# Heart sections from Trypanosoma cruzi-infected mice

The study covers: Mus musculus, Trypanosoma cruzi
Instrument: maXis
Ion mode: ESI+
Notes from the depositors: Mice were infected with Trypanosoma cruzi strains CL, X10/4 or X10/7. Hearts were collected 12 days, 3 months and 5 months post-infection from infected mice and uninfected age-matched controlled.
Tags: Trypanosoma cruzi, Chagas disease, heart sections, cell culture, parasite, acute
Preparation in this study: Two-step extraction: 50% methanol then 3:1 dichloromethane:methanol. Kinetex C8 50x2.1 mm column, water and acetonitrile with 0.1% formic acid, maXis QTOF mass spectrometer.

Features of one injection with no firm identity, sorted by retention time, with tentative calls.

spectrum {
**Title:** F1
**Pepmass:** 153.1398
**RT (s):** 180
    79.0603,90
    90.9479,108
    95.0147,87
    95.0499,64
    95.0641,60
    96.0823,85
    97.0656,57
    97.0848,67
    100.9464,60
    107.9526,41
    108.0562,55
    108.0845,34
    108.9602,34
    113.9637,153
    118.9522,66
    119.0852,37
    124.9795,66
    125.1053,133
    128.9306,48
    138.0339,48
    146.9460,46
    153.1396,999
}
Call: Ion formula probably C9H17N2+.

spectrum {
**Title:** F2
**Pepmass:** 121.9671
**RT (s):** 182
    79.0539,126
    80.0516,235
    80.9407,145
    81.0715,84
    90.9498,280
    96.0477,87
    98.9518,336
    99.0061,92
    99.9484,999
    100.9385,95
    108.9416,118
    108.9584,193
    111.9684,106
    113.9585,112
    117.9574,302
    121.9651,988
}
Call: Reads as inorganic or metal-containing ion.

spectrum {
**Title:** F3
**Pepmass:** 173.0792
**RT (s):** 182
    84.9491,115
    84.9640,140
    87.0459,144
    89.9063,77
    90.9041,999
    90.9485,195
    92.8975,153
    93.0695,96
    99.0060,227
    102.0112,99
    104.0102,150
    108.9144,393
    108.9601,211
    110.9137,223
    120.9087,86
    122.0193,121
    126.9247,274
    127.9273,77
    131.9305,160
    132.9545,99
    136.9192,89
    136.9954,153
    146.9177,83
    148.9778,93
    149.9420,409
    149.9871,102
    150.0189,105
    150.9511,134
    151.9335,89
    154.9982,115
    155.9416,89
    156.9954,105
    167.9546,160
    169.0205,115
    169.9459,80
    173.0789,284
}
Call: Ion formula probably C8H13O4+. The call may need more than this one scan. Some main peaks are unassigned, so the spectrum may be mixed.

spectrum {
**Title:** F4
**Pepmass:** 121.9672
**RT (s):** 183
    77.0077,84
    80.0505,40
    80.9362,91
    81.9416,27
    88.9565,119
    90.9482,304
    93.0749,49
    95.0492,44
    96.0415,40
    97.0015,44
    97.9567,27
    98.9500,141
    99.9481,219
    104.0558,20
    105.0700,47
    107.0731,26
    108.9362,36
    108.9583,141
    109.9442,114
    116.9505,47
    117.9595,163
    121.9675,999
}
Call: Reads as inorganic or metal-containing ion.

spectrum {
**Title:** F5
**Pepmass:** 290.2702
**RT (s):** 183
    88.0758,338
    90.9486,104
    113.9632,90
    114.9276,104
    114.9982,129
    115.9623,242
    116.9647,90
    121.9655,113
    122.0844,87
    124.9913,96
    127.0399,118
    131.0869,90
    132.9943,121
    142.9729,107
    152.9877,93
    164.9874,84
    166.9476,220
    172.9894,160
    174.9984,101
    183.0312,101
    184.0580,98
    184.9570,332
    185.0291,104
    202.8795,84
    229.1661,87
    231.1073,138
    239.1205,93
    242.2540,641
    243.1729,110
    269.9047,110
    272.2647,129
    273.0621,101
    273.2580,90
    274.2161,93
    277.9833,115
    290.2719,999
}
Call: No confident match or formula.

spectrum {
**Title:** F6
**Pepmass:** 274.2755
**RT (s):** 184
    84.0449,13
    88.0761,167 = C4H10NO+
    91.0544,14
    95.0527,30
    102.0943,13
    106.0901,50
    108.9560,13
    123.9684,12
    131.9740,13
    132.9717,13
    147.0810,13
    157.0170,17
    159.0435,14
    171.0980,12
    174.9996,25
    176.9311,13
    183.0044,14
    184.9520,24
    196.9582,12
    202.9882,13
    204.9312,13
    207.0460,12
    212.2376,12 = C14H30N+
    217.1578,14
    222.0680,15
    234.9193,13
    239.0256,14
    239.1641,19
    241.1521,15
    249.1070,16
    255.0674,14
    256.2626,87 = C16H34NO+
    257.2726,15
    272.1850,14
    272.2551,14
    274.2759,999 = C16H36NO2+ (precursor)
}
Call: Ion formula probably C16H36NO2+.
Structure candidates, most likely first: Palmitic acid, CCCCCCCCCCCCCCCC(=O)O as [M+NH4]+: 0.24; Lauryldiethanolamine, CCCCCCCCCCCCN(CCO)CCO as [M+H]+: 0.11; something else: 0.65

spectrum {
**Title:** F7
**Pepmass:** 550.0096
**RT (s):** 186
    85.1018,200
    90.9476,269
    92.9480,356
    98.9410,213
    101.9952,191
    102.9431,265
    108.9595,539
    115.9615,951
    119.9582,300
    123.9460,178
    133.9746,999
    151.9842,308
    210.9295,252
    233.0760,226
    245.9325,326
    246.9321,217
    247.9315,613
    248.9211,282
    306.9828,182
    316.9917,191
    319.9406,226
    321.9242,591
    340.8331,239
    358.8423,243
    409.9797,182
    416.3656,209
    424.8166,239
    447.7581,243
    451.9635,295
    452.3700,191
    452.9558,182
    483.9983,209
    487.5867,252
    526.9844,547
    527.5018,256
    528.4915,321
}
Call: Reads as inorganic or metal-containing ion. A better scan would help confirm this.

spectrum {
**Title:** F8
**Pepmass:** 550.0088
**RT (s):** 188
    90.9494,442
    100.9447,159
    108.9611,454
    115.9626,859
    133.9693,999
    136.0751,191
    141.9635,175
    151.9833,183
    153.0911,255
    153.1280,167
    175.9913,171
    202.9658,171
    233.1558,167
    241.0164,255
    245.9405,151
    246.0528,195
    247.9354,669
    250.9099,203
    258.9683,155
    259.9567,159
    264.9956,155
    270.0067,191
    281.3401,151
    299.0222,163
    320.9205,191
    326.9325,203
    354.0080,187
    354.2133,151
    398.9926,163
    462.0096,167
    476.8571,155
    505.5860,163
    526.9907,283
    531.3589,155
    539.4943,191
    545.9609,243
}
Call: Reads as inorganic or metal-containing ion. A better scan would help confirm this.

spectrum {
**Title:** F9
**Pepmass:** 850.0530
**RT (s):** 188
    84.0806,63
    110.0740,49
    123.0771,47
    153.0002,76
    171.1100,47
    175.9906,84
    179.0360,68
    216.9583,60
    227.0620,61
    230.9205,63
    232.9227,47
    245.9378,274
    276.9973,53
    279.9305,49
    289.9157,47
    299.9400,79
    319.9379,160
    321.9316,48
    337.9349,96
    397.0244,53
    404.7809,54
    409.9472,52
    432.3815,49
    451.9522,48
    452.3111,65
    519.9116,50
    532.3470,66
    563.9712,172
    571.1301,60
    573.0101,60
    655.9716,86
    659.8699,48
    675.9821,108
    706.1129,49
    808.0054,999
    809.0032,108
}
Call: Precursor loses C3H6 to 808.0054.

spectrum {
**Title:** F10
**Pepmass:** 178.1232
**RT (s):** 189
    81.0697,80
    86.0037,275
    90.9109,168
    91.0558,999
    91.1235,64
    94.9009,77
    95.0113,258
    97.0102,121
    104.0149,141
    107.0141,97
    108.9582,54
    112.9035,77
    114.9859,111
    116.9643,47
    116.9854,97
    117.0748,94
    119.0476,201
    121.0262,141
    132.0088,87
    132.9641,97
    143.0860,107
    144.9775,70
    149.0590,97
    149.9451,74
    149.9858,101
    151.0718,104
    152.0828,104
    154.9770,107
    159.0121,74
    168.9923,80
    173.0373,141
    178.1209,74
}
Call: Ion formula C11H16NO+; adduct and structure open. Some main peaks are unassigned, so the spectrum may be mixed.

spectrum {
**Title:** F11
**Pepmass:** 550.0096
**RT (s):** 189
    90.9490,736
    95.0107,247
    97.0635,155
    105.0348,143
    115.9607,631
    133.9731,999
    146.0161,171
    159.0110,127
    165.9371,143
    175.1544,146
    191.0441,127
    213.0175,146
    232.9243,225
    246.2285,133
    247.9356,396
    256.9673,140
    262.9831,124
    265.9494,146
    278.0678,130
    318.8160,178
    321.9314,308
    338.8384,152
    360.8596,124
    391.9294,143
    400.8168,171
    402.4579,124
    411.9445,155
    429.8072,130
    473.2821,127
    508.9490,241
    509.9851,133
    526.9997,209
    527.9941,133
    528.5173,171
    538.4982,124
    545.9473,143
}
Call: Reads as inorganic or metal-containing ion. A better scan would help confirm this.

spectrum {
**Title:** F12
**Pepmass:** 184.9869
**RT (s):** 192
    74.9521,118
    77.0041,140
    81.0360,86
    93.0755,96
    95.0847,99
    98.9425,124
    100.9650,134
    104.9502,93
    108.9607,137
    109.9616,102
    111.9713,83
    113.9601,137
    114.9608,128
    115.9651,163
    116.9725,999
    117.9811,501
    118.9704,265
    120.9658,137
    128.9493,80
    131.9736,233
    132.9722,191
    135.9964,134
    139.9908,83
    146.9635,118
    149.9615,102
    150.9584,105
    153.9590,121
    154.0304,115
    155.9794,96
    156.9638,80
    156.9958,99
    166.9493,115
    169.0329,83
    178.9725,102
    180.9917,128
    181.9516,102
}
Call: Reads as inorganic or metal-containing ion. A better scan would help confirm this.

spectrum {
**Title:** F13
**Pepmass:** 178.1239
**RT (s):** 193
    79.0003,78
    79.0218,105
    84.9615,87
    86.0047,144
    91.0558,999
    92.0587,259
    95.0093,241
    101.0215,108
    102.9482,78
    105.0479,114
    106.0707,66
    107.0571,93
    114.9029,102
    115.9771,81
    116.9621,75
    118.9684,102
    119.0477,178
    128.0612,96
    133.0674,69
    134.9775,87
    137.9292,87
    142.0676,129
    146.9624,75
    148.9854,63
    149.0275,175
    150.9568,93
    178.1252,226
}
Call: Ion formula probably C11H16NO+. Some main peaks are unassigned, so the spectrum may be mixed.

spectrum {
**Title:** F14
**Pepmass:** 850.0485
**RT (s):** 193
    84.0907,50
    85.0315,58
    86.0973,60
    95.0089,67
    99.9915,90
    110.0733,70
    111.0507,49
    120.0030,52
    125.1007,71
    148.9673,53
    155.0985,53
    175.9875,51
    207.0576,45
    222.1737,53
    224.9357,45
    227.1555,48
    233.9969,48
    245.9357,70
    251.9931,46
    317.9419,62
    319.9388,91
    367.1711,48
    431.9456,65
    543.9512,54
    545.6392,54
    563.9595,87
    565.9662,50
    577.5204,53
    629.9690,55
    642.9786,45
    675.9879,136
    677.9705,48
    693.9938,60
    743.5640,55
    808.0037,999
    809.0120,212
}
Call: Precursor loses C3H6 to 808.0037.

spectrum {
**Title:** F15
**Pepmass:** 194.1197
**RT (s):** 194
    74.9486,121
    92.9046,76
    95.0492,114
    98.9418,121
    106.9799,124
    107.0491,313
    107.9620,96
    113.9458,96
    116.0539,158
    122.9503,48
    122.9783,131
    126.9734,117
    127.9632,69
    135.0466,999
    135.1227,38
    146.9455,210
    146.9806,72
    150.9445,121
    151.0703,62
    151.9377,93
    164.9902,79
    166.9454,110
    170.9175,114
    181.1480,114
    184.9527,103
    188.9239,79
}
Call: Ion formula probably C11H16NO2+. A better scan would help confirm this. Some main peaks are unassigned, so the spectrum may be mixed.

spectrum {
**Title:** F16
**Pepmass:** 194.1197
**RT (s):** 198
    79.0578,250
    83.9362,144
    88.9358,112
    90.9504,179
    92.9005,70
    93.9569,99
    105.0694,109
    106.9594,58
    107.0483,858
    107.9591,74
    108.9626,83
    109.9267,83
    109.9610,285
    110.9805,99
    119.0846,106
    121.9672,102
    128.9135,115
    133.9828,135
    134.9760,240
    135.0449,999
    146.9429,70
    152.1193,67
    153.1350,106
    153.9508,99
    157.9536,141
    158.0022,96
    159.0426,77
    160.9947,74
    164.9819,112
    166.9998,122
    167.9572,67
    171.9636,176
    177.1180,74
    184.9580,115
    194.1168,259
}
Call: Ion formula C11H16NO2+; adduct and structure open. A better scan would help confirm this. Some main peaks are unassigned, so the spectrum may be mixed.
